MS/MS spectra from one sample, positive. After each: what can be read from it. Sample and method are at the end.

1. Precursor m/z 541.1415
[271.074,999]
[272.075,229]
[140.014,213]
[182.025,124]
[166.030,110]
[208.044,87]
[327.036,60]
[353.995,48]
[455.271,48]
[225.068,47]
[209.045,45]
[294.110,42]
Ion formula C22H29N4O8S2+; adduct and structure open. This scan alone may not settle the call. Confidence 0.96. RT 1.5 min.
Peaks:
- 166.030 = C6H6N4S+•
- 182.025 = C6H6N4OS+•
- 327.036 = C14H15O5S2+

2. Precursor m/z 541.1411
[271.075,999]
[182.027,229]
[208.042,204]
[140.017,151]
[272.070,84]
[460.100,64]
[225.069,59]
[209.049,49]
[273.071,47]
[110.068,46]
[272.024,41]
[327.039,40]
Ion formula C22H29N4O8S2+; adduct and structure open. This scan alone may not settle the call. Confidence 0.97. RT 1.5 min.
Peaks:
- 140.017 = C6H6NOS+
- 182.027 = C8H8NO2S+
- 208.042 = C10H10NO2S+
- 209.049 = C8H9N4OS+
- 272.024 = C7H14NO6S2+
- 327.039 = C11H11N4O6S+
- 460.100 = C21H22N3O5S2+ (CH7NO3 lost)

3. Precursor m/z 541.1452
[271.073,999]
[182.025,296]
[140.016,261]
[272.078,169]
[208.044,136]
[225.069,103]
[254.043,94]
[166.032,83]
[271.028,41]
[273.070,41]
Tentative composition C22H29N4O8S2+. This scan alone may not settle the call. Confidence 0.84. RT 1.6 min.
Peaks:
- 140.016 = C6H6NOS+
- 166.032 = C8H8NOS+
- 208.044 = C6H10NO7+

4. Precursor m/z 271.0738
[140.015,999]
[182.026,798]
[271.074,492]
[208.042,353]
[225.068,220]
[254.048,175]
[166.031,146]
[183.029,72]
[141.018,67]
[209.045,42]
Likely 3-(Cystein-S-yl)paracetamol, CC(=O)Nc1ccc(O)c(SCC(N)C(=O)O)c1 (C11H14N2O4S, [M+H]+). Confidence 0.76. RT 1.6 min.
Peaks:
- 140.015 = C6H6NOS+
- 166.031 = C8H8NOS+
- 182.026 = C8H8NO2S+ from *Sc1cc(NC(C)=O)ccc1O
- 208.042 = C10H10NO2S+ (CH5NO2 lost)
- 225.068 = C10H13N2O2S+ (CH2O2 lost)
- 254.048 = C11H12NO4S+ (NH3 lost)
- 271.074 = precursor
Possible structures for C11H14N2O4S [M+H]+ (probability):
- 3-(Cystein-S-yl)paracetamol, CC(=O)Nc1ccc(O)c(SCC(N)C(=O)O)c1 (0.76)
- something else (0.24)

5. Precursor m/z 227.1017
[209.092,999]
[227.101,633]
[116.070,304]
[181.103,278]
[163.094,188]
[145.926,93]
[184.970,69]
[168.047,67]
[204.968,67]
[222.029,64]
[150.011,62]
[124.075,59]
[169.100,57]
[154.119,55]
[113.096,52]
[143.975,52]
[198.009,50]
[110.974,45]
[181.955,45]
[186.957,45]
Ion C10H15N2O4+, likely [M+H]+ of C10H14N2O4; structure open. This scan alone may not settle the call. Confidence 0.74. RT 1.8 min.
Peaks:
- 113.096 = C7H13O+
- 116.070 = C5H10NO2+
- 124.075 = C7H10NO+
- 209.092 = C10H13N2O3+ (H2O lost)
- 227.101 = precursor

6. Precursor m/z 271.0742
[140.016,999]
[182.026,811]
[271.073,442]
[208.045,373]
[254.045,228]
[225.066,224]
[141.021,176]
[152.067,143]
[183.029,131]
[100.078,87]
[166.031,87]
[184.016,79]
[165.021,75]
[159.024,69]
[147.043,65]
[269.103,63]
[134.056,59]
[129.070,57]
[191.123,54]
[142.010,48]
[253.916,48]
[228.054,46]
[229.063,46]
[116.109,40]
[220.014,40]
Tentative composition C11H15N2O4S+. The call may need more than this one scan. Confidence 0.62. RT 1.8 min.
Peaks:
- 129.070 = C10H9+
- 140.016 = C6H6NOS+
- 147.043 = C9H7O2+
- 165.021 = C5H9O4S+
- 166.031 = C8H8NOS+
- 182.026 = C8H8NO2S+ (C3H7NO2 lost)
- 229.063 = C9H13N2O3S+ (C2H2O lost)
- 271.073 = precursor

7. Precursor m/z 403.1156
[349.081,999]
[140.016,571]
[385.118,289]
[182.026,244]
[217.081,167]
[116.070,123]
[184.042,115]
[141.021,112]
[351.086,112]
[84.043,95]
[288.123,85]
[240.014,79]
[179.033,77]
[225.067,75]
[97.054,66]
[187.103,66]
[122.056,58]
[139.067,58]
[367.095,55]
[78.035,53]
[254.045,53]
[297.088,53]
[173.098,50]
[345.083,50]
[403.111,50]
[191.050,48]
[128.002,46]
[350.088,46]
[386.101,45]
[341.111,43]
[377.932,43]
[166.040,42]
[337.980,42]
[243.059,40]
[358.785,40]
Neutral losses: 3 H2O to 349.081. Fragments with one fitting formula: 116.070 C5H10NO2+. RT 1.9 min.

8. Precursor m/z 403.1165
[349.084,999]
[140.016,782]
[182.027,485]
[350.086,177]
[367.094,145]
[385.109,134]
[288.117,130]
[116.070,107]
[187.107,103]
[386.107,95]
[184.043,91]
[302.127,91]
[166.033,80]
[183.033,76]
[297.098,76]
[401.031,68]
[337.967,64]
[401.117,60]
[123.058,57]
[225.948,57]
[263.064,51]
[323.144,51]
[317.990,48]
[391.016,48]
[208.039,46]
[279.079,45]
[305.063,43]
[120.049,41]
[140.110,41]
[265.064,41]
Neutral losses: 2 H2O to 367.094, 3 H2O to 349.084. Fragments with one fitting formula: 116.070 C5H10NO2+. RT 1.9 min.

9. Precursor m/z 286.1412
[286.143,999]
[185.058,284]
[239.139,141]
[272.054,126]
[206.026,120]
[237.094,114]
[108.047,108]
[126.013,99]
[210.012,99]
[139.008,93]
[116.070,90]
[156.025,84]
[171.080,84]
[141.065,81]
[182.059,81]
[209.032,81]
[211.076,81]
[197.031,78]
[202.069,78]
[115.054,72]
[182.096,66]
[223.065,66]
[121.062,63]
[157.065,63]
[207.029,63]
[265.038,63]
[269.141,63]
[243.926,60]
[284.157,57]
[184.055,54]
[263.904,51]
Tentative composition C15H21NNaO3+. RT 1.9 min.

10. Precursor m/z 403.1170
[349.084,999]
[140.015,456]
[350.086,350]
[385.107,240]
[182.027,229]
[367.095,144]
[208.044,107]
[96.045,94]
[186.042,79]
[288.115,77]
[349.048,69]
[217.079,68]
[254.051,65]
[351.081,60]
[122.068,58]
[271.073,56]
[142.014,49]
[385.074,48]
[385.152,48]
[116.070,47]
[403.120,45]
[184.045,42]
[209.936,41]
Neutral losses: H2O to 385.107, 2 H2O to 367.095, 3 H2O to 349.084. RT 1.9 min.

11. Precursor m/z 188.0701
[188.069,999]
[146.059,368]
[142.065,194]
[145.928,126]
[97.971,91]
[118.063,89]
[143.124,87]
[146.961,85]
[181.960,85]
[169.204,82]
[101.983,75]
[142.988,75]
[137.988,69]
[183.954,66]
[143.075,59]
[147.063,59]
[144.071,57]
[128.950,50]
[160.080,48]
Ion formula C11H10NO2+; adduct and structure open. RT 2.0 min.

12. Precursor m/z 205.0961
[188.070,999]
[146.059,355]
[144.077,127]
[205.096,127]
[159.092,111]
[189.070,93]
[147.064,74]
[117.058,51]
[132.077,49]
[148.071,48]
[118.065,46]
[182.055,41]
Likely Tryptophan, NC(Cc1c[nH]c2ccccc12)C(=O)O (C11H12N2O2, [M+H]+). Confidence 0.82. RT 2.0 min.
Peaks:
- 118.065 = C8H8N+ from *c1c[nH]c2ccccc12
- 146.059 = C9H8NO+ (C2H5NO lost)
- 159.092 = C10H11N2+ tryptophan immonium
- 188.070 = C11H10NO2+ (NH3 lost)
- 205.096 = precursor
Possible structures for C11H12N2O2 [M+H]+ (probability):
- Tryptophan, NC(Cc1c[nH]c2ccccc12)C(=O)O (0.82)
- something else (0.18)

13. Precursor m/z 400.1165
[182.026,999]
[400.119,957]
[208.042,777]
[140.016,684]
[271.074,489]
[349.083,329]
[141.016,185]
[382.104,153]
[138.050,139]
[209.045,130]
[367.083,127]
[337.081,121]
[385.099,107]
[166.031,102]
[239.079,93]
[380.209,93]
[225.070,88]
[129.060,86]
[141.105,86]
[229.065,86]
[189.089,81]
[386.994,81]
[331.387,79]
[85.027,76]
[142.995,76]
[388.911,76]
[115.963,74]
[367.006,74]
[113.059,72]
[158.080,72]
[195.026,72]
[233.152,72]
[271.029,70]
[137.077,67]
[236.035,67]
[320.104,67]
Likely CC(=O)Nc1ccc(O)c(SCC(NC(=O)CCC(N)C(=O)O)C(=O)O)c1 (C16H21N3O7S, [M+H]+). This scan alone may not settle the call. Confidence 0.72. RT 2.0 min.
Peaks:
- 113.059 = C6H9O2+
- 140.016 = C6H6NOS+
- 141.016 = C4H3N3O3+•
- 182.026 = C8H8NO2S+ from *Sc1cc(NC(C)=O)ccc1O
- 195.026 = C13H7S+
- 208.042 = C10H10NO2S+
- 225.070 = C6H13N2O7+
- 229.065 = C9H13N2O3S+
- 233.152 = C15H21O2+
- 271.074 = C11H15N2O4S+ from *NC(CSc1cc(NC(C)=O)ccc1O)C(=O)O
- 320.104 = C15H18N3O3S+ (CH4O4 lost)
- 367.083 = C15H17N3O6S+•
- 382.104 = C16H20N3O6S+ (H2O lost)
- 400.119 = precursor
Possible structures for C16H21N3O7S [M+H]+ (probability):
- CC(=O)Nc1ccc(O)c(SCC(NC(=O)CCC(N)C(=O)O)C(=O)O)c1 (0.72)
- something else (0.28)

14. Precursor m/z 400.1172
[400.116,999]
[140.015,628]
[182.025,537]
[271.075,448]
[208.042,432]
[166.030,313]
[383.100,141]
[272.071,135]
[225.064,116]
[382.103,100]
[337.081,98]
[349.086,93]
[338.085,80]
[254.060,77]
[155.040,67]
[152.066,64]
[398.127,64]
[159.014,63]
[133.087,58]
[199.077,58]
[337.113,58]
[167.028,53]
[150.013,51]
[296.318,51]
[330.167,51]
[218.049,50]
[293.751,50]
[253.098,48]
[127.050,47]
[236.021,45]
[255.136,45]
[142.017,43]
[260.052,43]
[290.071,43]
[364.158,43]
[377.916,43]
Likely CC(=O)Nc1ccc(O)c(SCC(NC(=O)CCC(N)C(=O)O)C(=O)O)c1 (C16H21N3O7S, [M+H]+). Likely class: Carboxylic acids and derivatives. This scan alone may not settle the call. Confidence 0.72. RT 2.1 min.
Peaks:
- 127.050 = C5H7N2O2+
- 133.087 = C6H13O3+
- 140.015 = C6H6NOS+
- 150.013 = C6H4N3S+
- 152.066 = C3H10N3O4+
- 155.040 = C7H9NOS+•
- 167.028 = C7H7N2OS+
- 208.042 = C10H10NO2S+
- 218.049 = C8H12NO4S+
- 225.064 = C10H11NO5+•
- 236.021 = C7H10NO6S+
- 253.098 = C15H13N2O2+
- 254.060 = C10H12N3O3S+
- 260.052 = C8H10N3O7+
- 271.075 = C11H15N2O4S+ from *NC(CSc1cc(NC(C)=O)ccc1O)C(=O)O
- 400.116 = precursor
Possible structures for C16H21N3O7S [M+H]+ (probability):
- CC(=O)Nc1ccc(O)c(SCC(NC(=O)CCC(N)C(=O)O)C(=O)O)c1 (0.72)
- something else (0.28)

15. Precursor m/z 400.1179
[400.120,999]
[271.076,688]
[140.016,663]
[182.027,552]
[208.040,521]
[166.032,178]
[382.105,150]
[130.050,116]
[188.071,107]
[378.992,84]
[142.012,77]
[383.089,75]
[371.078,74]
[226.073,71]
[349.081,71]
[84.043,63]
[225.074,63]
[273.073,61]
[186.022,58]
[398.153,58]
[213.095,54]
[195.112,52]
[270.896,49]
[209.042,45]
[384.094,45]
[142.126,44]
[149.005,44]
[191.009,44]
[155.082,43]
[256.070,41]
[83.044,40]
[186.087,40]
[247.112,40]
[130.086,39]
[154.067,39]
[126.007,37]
Neutral losses: NH3 to 383.089, C5H7NO3 to 271.076. Formula candidates: C16H22N3O7S+, score 0.64. Top candidate: [M+H]+ of C16H21N3O7S. If C16H22N3O7S+: assigned ions: 383.089 C16H19N2O7S+, 382.105 C16H20N3O6S+, 256.070 C13H10N3O3+, 226.073 C7H16NO5S+, 225.074 C15H13S+, 195.112 C10H15N2O2+, 188.071 C11H10NO2+, 186.087 C7H12N3O3+, 186.022 C7H8NO3S+, 182.027 C8H8NO2S+, 166.032 C8H8NOS+, 155.082 C7H11N2O2+, 149.005 C8H5OS+, 140.016 C6H6NOS+, 130.086 C6H12NO2+, 130.050 C5H8NO3+, 84.043 C4H6NO+. RT 2.1 min.

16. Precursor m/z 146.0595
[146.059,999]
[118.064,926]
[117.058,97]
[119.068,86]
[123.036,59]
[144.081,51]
Tentative composition C9H8NO+. This scan alone may not settle the call. RT 2.1 min.

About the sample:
Organism or sample type: Homo sapiens
Mass spectrometer: maXis
Study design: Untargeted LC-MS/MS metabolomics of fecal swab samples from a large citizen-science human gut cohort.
Material: feces
Clinical group: unhealthy (not otherwise specified)
Extract: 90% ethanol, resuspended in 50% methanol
Data set: AmericanGut3K dataset
Tags: Fecal
